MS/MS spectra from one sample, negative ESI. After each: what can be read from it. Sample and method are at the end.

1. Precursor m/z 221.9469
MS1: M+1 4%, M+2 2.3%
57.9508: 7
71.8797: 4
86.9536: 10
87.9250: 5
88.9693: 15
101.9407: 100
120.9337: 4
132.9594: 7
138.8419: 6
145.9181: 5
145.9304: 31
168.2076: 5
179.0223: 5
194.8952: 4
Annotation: Likely inorganic or metal-containing ion. Observed at 366 s. Energy setting: 35.

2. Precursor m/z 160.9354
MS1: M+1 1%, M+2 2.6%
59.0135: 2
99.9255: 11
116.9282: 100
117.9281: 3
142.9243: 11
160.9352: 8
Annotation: Likely inorganic or metal-containing ion. Observed at 364 s. Energy setting: 35.

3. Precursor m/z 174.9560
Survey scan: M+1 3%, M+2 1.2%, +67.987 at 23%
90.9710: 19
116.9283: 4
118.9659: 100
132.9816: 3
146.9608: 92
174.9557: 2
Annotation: Reads as calcium adduct ion (CaC3H3O6-). Observed at 360 s. Energy setting: 35.

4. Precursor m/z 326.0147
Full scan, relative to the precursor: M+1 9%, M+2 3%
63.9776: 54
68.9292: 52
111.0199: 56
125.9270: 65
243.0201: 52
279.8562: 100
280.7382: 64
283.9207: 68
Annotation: Likely inorganic or metal-containing ion. Observed at 364 s. Energy setting: 35.

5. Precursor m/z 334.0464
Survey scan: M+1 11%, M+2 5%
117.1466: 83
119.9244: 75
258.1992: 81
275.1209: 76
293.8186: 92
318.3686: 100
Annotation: Best ion formula, uncertain: C9H18ClNO8P-. Another ion of the same compound would help confirm this. Much of the strong signal is not assigned to this ion. Observed at 365 s. Energy setting: 35.

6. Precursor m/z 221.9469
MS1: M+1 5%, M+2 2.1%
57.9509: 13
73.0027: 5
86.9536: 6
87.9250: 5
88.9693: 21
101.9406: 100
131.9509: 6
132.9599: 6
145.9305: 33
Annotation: Likely inorganic or metal-containing ion. Observed at 360 s. Energy setting: 35.

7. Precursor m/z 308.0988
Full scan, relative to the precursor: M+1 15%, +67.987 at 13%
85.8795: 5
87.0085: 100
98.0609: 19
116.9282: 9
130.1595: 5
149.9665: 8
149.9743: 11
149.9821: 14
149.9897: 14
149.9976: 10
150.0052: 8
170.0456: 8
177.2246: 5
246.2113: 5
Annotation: Assigned ions: 170.0456 C7H8NO4-, 98.0609 C5H8NO-, 87.0085 C3H3O3-. Tentatively N-acetylneuraminate, CC(=O)NC1C(O)CC(O)(C(=O)O)OC1C(O)C(O)CO (C11H19NO9, [M-H]-). Observed at 363 s. Energy setting: 35.
Possible structures for C11H19NO9 [M-H]- (probability): N-acetylneuraminate, CC(=O)NC1C(O)CC(O)(C(=O)O)OC1C(O)C(O)CO, p=66% | Aceneuramic acid, CC(=O)NC(C(O)CC(=O)C(=O)O)C(O)C(O)C(O)CO, p=6% | none of these, p=28%

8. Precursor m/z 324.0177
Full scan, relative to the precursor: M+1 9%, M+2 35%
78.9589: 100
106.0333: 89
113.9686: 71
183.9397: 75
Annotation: Likely inorganic or metal-containing ion. Observed at 359 s. Energy setting: 35.

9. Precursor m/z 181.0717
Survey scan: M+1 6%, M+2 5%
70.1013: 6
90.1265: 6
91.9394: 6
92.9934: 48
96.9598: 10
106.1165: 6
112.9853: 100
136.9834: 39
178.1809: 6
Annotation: Best ion formula, uncertain: C6H13O6-. Much of the strong signal is not assigned to this ion. Observed at 362 s. Energy setting: 35.

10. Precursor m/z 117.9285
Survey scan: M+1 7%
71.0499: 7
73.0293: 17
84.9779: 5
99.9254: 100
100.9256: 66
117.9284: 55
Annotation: Likely inorganic or metal-containing ion. Observed at 359 s. Energy setting: 35.

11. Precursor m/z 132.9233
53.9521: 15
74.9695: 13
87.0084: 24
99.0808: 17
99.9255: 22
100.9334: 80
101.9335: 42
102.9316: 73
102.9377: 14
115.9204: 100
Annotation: Likely inorganic or metal-containing ion. Observed at 364 s. Energy setting: 35.

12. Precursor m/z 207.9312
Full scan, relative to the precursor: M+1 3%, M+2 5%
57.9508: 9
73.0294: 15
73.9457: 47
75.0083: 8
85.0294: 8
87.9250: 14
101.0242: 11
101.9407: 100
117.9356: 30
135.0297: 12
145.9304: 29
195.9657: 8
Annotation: Likely inorganic or metal-containing ion. Observed at 366 s. Energy setting: 35.

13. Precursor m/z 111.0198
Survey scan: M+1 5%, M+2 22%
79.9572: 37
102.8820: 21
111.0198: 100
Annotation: Likely inorganic or metal-containing ion. A better scan would help confirm this. Observed at 361 s. Energy setting: 35.

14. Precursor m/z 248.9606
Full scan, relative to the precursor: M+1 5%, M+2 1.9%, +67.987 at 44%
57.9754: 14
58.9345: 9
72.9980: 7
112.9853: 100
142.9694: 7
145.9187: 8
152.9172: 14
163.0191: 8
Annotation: Likely inorganic or metal-containing ion. Observed at 362 s. Energy setting: 35.

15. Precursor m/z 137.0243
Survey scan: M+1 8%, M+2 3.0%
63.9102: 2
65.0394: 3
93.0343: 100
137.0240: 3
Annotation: Losses from the precursor: CO2 to 93.0343. Tentatively Salicylic acid, O=C(O)c1ccccc1O (C7H6O3, [M-H]-). Observed at 362 s. Energy setting: 35.
Possible structures for C7H6O3 [M-H]- (probability): Salicylic acid, O=C(O)c1ccccc1O, p=52% | 4-Hydroxybenzoic acid, O=C(O)c1ccc(O)cc1, p=7% | none of these, p=41%

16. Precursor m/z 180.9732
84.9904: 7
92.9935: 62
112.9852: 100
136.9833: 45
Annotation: Losses from the precursor: CO2 to 136.9833. [M-H+HCOONa]- of C2HF3O2, probably Trifluoroacetic acid, O=C(O)C(F)(F)F. Another ion of the same compound would help confirm this. The spectrum may be mixed. Observed at 359 s. Energy setting: 35.

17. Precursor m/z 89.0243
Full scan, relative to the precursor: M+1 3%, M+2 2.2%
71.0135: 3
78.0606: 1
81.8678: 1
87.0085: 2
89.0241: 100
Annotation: Losses from the precursor: H2O to 71.0135. C3H5O3-; most likely C3H6O3 as [M-H]-. No structure assigned. Observed at 360 s. Energy setting: 35.

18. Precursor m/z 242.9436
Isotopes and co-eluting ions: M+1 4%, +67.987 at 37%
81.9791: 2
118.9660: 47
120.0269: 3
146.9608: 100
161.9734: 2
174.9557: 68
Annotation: Likely inorganic or metal-containing ion. A better scan would help confirm this. Observed at 366 s. Energy setting: 35.

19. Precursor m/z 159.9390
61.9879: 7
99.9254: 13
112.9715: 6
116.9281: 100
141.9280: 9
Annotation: Likely inorganic or metal-containing ion. Observed at 365 s. Energy setting: 35.

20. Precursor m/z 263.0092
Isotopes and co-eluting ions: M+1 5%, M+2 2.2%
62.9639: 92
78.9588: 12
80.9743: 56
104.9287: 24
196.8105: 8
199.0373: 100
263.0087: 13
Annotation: Peaks explained: 80.9743 H2O3P-, 78.9588 O3P-. Best ion formula, uncertain: C5H13O8P2-. Observed at 363 s. Energy setting: 35.

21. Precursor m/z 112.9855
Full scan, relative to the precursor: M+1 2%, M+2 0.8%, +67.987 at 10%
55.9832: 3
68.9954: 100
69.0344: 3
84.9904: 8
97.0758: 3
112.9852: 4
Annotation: Losses from the precursor: CO2 to 68.9954. Fragment formulas: 84.9904 CF3O-, 68.9954 CF3-. [M-H]- of C2HF3O2, probably Trifluoroacetic acid, O=C(O)C(F)(F)F. Observed at 360 s. Energy setting: 35.
Possible structures for C2HF3O2 [M-H]- (probability): Trifluoroacetic acid, O=C(O)C(F)(F)F, p=81% | none of these, p=19%

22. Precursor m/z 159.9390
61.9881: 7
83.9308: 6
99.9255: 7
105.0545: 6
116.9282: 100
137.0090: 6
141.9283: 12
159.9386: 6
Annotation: Likely inorganic or metal-containing ion. Observed at 359 s. Energy setting: 35.

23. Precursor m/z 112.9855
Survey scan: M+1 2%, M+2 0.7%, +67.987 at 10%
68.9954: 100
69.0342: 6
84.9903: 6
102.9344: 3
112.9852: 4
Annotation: Losses from the precursor: CO2 to 68.9954. [M-H]- of C2HF3O2, probably Trifluoroacetic acid, O=C(O)C(F)(F)F. Observed at 365 s. Energy setting: 35.
Possible structures for C2HF3O2 [M-H]- (probability): Trifluoroacetic acid, O=C(O)C(F)(F)F, p=81% | none of these, p=19%

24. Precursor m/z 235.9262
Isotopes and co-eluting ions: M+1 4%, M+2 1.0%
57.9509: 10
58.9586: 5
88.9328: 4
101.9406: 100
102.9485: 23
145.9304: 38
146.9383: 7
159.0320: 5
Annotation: Likely inorganic or metal-containing ion. Observed at 358 s. Energy setting: 35.

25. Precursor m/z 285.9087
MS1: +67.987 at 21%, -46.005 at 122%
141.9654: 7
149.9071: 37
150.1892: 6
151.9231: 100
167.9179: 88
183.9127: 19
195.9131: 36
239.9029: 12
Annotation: Likely inorganic or metal-containing ion. Observed at 362 s. Energy setting: 35.

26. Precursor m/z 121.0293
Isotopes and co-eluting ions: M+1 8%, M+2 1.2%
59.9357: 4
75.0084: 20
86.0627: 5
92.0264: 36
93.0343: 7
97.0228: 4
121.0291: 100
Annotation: Losses from the precursor: CO to 93.0343. Tentatively 4-hydroxybenzaldehyde, O=Cc1ccc(O)cc1 (C7H6O2, [M-H]-). A better scan would help confirm this. Observed at 366 s. Energy setting: 35.
Possible structures for C7H6O2 [M-H]- (probability): 4-hydroxybenzaldehyde, O=Cc1ccc(O)cc1, p=61% | 3-Hydroxybenzaldehyde, O=Cc1cccc(O)c1, p=17% | none of these, p=22%

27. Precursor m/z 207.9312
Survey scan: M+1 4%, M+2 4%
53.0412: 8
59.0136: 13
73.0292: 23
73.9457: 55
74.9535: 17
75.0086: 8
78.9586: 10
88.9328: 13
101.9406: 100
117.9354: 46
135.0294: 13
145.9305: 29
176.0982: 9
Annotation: Likely inorganic or metal-containing ion. Observed at 361 s. Energy setting: 35.

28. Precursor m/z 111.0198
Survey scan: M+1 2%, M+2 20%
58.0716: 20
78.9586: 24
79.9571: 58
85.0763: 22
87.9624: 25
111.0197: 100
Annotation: Likely inorganic or metal-containing ion. Observed at 366 s. Energy setting: 35.

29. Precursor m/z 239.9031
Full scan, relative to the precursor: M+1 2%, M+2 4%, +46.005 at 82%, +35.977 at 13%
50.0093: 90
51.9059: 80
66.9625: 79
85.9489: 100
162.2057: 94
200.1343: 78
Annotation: Reads as iron adduct ion (FeC3H4O7S-). A better scan would help confirm this. Observed at 362 s. Energy setting: 35.

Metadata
Organism: Homo sapiens
Mass spectrometer: Thermo Fusion Tribrid Orbitrap
Study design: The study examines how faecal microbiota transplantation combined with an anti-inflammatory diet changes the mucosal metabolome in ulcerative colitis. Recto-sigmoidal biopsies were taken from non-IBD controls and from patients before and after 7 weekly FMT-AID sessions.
Clinical group: non-IBD control
Treatment: none (non-IBD control)
Material: colon biopsy
Sample: factor: Control; sample source: Biopsy
Data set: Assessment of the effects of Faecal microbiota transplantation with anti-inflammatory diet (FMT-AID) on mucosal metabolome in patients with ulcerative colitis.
